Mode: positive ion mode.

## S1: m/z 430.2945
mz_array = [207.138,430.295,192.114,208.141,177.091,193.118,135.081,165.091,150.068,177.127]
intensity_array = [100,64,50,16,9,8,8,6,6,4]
assignment = ["C13H19O2+","C26H40NO4+ precursor","C12H16O2+•","","C11H13O2+","","C9H11O+","C10H13O2+","","C12H17O+"]
Call: Best ion formula, uncertain: C26H40NO4+. (p = 0.68). Retention 689 s.

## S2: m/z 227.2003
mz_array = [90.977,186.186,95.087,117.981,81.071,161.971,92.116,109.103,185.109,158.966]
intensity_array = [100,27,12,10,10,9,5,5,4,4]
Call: Best ion formula, uncertain: C14H27O2+. This spectrum alone may not be enough to confirm it. Some main peaks are unassigned, so the spectrum may be mixed. Retention 693 s.

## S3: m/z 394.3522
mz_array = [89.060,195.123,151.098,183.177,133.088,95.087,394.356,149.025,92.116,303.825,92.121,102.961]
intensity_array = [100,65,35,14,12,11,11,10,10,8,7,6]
assignment = ["","C8H19O5+","","","","C7H11+","C21H48NO5+ precursor","","","","",""]
Call: C21H48NO5+; most likely C21H44O5 as [M+NH4]+. No structure assigned. Likely class: Organooxygen compounds. This scan alone may not settle the call. (p = 0.89). Retention 690 s.
Chance of each structure for C21H44O5 [M+NH4]+: 0.14 2-[2-[2-(2-tridecoxyethoxy)ethoxy]ethoxy]ethanol, CCCCCCCCCCCCCOCCOCCOCCOCCO | 0.03 CCCCCCCCCCCC(C)OCCOCCOCCOCCO (in silico) | 0.83 something else

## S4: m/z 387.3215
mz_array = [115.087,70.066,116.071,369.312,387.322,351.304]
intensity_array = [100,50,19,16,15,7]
assignment = ["C5H11N2O+","C4H8N+","C5H10NO2+","C21H41N2O3+ (H2O lost)","C21H43N2O4+ precursor",""]
Call: [M+H]+ of C21H42N2O4; a weak lead is 3-hydroxyhexadecanoyl ornithine, CCCCCCCCCCCCCC(O)CC(=O)NC(CCCN)C(=O)O or something close to it. Likely class: Carboxylic acids and derivatives. (p = 0.56). Retention 685 s.
Chance of each structure for C21H42N2O4 [M+H]+: 0.56 3-hydroxyhexadecanoyl ornithine, CCCCCCCCCCCCCC(O)CC(=O)NC(CCCN)C(=O)O | 0.44 something else

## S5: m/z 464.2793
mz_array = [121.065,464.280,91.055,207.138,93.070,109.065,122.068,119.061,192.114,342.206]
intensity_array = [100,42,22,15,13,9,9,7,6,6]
assignment = ["C8H9O+","C29H38NO4+ precursor","C7H7+","C13H19O2+","C7H9+","C7H9O+","","","","C21H28NO3+"]
Call: Best ion formula, uncertain: C29H38NO4+. (p = 0.68). Retention 685 s.

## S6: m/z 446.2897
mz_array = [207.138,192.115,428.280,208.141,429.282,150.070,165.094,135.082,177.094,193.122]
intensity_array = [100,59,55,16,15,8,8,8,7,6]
assignment = ["C13H19O2+","C12H16O2+•","C26H38NO4+ (H2O lost)","","","","","","",""]
Call: Best ion formula, uncertain: C26H40NO5+. (p = 0.55). Retention 684 s.

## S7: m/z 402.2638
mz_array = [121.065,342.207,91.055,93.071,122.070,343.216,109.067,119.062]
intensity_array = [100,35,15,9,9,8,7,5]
assignment = ["C8H9O+","C21H28NO3+ (C3H8O lost)","C7H7+","C7H9+","","","",""]
Call: Best ion formula, uncertain: C24H36NO4+. (p = 0.89). Retention 683 s.
Chance of each structure for C24H35NO4 [M+H]+: 0.11 CCN(CCCCCCOc1ccc(OC)c(OC)c1)Cc1ccccc1OC | 0.89 something else

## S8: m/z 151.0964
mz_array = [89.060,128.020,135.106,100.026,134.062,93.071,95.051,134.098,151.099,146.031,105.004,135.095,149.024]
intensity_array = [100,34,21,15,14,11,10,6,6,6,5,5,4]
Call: Likely Triethylene glycol, OCCOCCOCCO (C6H14O4, [M+H]+). Retention 678 s.

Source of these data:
Source given for the study: Law enforcement seizures, Powder
Extract: methanol
Material: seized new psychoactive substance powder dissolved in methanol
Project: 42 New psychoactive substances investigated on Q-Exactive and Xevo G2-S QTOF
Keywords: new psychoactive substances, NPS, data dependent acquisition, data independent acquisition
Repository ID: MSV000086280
